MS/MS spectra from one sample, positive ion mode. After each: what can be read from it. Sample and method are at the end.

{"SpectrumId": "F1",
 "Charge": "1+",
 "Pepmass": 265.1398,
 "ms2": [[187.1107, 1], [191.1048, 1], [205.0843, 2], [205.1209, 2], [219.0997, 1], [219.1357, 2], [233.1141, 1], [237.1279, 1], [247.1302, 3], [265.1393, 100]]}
Best ion formula, uncertain: C13H22NaO4+. The call may need more than this one scan. Elutes at 371 s.

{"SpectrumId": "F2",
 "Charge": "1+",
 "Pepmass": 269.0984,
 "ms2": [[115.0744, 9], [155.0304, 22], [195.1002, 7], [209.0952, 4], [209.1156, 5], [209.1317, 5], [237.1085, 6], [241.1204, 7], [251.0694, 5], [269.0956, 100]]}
By mass alone: 115.0744 C6H11O2+. Elutes at 355 s.

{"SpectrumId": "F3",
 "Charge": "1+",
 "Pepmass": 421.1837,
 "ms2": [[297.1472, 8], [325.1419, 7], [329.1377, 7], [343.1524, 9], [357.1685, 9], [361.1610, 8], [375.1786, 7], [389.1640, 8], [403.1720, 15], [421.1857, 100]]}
Losses from the precursor: H2O to 403.1720, C2H4O2 to 361.1610. Elutes at 344 s.

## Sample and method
Source given for the study: environmental samples
MS platform: LTQ Orbitrap Elite
This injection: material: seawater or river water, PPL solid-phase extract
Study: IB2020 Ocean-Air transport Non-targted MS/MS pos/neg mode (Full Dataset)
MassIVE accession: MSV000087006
